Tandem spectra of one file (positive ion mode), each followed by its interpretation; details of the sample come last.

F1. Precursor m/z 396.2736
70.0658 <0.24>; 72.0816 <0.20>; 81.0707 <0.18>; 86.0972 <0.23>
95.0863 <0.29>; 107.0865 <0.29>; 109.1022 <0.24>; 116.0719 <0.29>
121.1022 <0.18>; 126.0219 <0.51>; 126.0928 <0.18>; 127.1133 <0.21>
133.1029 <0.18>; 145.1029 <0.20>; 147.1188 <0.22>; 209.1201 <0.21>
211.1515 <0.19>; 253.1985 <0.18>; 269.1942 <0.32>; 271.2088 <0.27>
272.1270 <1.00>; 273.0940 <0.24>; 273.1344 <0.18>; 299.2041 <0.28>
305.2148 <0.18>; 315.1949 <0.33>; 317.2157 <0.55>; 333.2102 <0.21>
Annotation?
Tentative composition C22H38NO5+. A better scan would help confirm this. Some main peaks are unassigned, so the spectrum may be mixed. RT = 197 s

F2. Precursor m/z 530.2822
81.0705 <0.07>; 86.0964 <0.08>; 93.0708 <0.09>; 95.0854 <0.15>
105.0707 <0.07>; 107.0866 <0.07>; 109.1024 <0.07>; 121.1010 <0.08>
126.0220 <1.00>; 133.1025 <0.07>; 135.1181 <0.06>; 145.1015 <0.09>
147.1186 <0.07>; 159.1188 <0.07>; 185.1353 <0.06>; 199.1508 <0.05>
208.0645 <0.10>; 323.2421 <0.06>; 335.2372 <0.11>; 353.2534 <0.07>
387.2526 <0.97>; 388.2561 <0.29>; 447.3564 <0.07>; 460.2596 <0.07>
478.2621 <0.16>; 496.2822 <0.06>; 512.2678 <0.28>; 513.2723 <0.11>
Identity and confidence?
Small ions: 145.1015 C11H13+, 121.1010 C9H13+, 105.0707 C8H9+, 95.0854 C7H11+, 93.0708 C7H9+, 86.0964 C5H12N+, 81.0705 C6H9+. No confident formula. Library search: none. RT = 205 s

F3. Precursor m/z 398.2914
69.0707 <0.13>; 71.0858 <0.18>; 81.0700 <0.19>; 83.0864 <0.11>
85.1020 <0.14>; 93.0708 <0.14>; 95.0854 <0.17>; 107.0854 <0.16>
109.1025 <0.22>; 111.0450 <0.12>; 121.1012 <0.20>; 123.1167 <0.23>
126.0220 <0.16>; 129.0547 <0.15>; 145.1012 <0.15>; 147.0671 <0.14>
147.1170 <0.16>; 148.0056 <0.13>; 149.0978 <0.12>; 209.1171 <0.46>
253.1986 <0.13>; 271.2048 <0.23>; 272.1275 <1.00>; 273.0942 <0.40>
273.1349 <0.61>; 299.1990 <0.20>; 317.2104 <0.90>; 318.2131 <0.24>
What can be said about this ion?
Likely formula C22H36O5 ([M+NH4]+, ion C22H40NO5+). RT = 220 s.
Peak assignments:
  m/z 69.0707 C5H9+
  m/z 71.0858 C5H11+
  m/z 81.0700 C6H9+
  m/z 83.0864 C6H11+
  m/z 85.1020 C6H13+
  m/z 93.0708 C7H9+
  m/z 95.0854 C7H11+
  m/z 107.0854 C8H11+
  m/z 111.0450 C6H7O2+
  m/z 121.1012 C9H13+
  m/z 123.1167 C9H15+
  m/z 129.0547 C6H9O3+
  m/z 145.1012 C11H13+
  m/z 147.1170 C11H15+
  m/z 209.1171 C12H17O3+
  m/z 271.2048 C19H27O+
  m/z 299.1990 C20H27O2+ (C2H13NO3 lost)
  m/z 317.2104 C20H29O3+ (C2H11NO2 lost)

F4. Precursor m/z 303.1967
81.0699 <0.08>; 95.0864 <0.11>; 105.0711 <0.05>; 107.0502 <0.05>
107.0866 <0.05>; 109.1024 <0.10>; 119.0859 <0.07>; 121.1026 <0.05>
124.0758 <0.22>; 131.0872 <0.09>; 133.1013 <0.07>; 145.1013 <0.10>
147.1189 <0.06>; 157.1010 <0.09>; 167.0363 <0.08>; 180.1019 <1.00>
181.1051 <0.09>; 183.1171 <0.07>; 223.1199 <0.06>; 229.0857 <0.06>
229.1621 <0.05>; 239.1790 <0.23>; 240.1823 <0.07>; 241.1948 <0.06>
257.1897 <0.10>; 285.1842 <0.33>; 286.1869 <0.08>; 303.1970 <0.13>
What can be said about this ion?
Composition C19H27O3+; not identified further. Possibly formed in the source. Some main peaks are unassigned, so the spectrum may be mixed. RT = 229 s

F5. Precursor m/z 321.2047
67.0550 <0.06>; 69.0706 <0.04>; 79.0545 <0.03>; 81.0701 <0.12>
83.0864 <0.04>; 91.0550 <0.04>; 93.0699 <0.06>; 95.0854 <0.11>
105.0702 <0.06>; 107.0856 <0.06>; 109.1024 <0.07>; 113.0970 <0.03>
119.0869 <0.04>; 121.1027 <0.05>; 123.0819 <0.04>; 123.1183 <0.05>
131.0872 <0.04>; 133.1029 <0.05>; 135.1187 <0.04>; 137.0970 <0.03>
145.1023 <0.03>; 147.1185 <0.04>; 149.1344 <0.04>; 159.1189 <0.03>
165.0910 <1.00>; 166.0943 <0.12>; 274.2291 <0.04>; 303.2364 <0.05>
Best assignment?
[M+H]+ of C19H28O4; probably 5'-Carboxy-alpha-chromanol, Cc1c(C)c2c(c(C)c1O)CCC(C)(CCCC(C)C(=O)O)O2 or a near isomer. Class: Benzopyrans. RT = 294 s.
Structure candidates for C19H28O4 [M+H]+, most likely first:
  5'-Carboxy-alpha-chromanol, Cc1c(C)c2c(c(C)c1O)CCC(C)(CCCC(C)C(=O)O)O2, p=0.43
  Cc1c(C)c2c(c(C)c1O)CCC(C)(CCC(=O)OC(C)C)O2, p=0.05
  something else, p=0.52
Peak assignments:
  m/z 67.0550 C5H7+
  m/z 81.0701 C6H9+
  m/z 83.0864 C6H11+
  m/z 93.0699 C7H9+
  m/z 95.0854 C7H11+
  m/z 105.0702 C8H9+
  m/z 107.0856 C8H11+
  m/z 165.0910 C10H13O2+

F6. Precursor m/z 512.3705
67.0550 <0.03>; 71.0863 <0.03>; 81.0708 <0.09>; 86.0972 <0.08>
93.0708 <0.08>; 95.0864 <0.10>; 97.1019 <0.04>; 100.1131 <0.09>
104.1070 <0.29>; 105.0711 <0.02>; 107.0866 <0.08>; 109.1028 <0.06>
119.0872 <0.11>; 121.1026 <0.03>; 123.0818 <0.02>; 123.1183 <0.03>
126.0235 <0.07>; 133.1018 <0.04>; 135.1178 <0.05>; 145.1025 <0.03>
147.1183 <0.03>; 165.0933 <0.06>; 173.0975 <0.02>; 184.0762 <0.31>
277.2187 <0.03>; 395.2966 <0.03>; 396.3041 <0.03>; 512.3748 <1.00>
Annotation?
Small ions: 133.1018 C10H13+, 104.1070 C5H14NO+, 97.1019 C7H13+, 95.0864 C7H11+, 86.0972 C5H12N+, 81.0708 C6H9+, 71.0863 C5H11+, 67.0550 C5H7+. Possible markers: 104.1070 (choline). No confident formula. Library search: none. RT = 294 s

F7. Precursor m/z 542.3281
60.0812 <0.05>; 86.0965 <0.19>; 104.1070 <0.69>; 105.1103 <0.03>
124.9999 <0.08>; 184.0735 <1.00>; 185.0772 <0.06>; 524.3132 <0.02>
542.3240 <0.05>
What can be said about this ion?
Small ions: 104.1070 C5H14NO+, 86.0965 C5H12N+, 60.0812 C3H10N+. Possible markers: 104.1070 (choline). No confident formula. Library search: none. RT = 298 s

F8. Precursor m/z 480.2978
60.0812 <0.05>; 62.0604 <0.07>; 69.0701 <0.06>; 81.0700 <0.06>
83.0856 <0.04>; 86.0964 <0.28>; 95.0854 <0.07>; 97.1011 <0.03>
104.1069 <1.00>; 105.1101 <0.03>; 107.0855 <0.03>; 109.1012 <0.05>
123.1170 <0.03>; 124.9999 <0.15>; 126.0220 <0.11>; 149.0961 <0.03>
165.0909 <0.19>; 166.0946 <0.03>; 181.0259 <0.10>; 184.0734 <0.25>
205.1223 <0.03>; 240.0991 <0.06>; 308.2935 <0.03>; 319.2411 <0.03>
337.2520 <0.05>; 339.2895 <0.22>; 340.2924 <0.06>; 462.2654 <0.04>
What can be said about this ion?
Small ions: 104.1069 C5H14NO+, 95.0854 C7H11+, 86.0964 C5H12N+, 81.0700 C6H9+, 69.0701 C5H9+, 62.0604 C2H8NO+. Possible markers: 104.1069 (choline). No confident formula. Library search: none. RT = 316 s

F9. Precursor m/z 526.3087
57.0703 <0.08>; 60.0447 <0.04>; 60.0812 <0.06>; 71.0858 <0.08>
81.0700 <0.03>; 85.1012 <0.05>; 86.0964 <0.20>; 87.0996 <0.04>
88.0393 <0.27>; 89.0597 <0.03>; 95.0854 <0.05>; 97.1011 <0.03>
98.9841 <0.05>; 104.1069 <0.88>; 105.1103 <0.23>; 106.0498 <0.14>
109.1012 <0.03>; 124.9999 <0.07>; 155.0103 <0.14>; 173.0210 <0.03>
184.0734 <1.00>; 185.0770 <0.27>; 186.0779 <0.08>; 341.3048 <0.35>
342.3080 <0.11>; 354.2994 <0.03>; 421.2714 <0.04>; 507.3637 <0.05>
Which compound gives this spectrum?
Small ions: 106.0498 C3H8NO3+, 104.1069 C5H14NO+, 88.0393 C3H6NO2+, 86.0964 C5H12N+, 71.0858 C5H11+, 60.0812 C3H10N+, 57.0703 C4H9+. Possible markers: 104.1069 (choline). No confident formula. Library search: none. RT = 329 s

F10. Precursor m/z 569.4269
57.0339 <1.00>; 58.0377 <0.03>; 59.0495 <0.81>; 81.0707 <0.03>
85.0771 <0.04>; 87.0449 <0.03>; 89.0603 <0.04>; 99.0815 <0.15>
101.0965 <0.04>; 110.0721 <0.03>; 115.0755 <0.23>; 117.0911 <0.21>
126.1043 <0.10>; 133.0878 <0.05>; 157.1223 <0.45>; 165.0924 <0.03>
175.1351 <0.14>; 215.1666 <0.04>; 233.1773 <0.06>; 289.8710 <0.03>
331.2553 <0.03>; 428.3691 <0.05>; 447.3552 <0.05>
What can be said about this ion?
Tentative composition C29H61O10+. RT = 360 s.
Structure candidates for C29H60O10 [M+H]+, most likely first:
  CCOCC(C)OCC(C)OCC(C)OCC(C)OCC(C)OCC(C)OCC(C)OCC(C)OCC(C)O, p=0.29
  CCOC(C)COC(C)COC(C)COC(C)COC(C)COC(C)COC(C)COC(C)COC(C)CO, p=0.29
  something else, p=0.42
Peak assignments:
  m/z 57.0339 C3H5O+
  m/z 59.0495 C3H7O+
  m/z 89.0603 C4H9O2+
  m/z 115.0755 C6H11O2+
  m/z 117.0911 C6H13O2+
  m/z 157.1223 C9H17O2+

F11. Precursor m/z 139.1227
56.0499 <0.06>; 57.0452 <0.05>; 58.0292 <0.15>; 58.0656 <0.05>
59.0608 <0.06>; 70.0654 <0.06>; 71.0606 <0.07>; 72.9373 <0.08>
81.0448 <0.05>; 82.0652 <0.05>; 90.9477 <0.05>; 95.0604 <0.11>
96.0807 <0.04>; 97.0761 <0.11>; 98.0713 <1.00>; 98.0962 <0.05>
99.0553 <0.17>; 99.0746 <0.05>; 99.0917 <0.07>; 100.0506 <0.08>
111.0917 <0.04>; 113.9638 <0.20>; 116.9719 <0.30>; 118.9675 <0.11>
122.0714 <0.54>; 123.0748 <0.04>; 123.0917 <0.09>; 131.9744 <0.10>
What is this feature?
Tentative composition C8H15N2+. This ion alone may not settle the call. Some main peaks are unassigned, so the spectrum may be mixed. RT = 463 s

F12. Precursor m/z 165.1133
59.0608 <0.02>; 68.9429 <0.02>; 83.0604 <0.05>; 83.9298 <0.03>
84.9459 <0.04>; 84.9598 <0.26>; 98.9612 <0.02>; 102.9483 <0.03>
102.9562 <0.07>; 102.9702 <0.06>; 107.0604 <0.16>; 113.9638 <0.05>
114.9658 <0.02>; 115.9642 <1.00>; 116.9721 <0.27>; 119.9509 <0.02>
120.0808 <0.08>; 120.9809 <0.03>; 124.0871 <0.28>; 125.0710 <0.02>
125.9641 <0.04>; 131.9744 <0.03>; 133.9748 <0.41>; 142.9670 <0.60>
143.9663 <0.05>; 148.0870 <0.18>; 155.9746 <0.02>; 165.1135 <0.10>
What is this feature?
Composition C8H13N4+; not identified further. A better scan would help confirm this. Some main peaks are unassigned, so the spectrum may be mixed. RT = 468 s

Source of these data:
Sample origin: Mus musculus
Mass spectrometer: Q-Exactive
Preparation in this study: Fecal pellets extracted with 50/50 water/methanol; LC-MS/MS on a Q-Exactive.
Material: feces
Cage: 1
Setting: In chamber
Dose: 8 weeks
Latitude and longitude as deposited: 32.84 N, 117.26 W
Time: collection 7
Medium: high-fat diet
Treatment: intermittent hypoxia (IHH)
Extract: 50/50 water/methanol
Genotype: LDLR knockout
Dataset: Mouse Fecal Metabolites
Keywords: Mouse, Fecal, Feces
Accession: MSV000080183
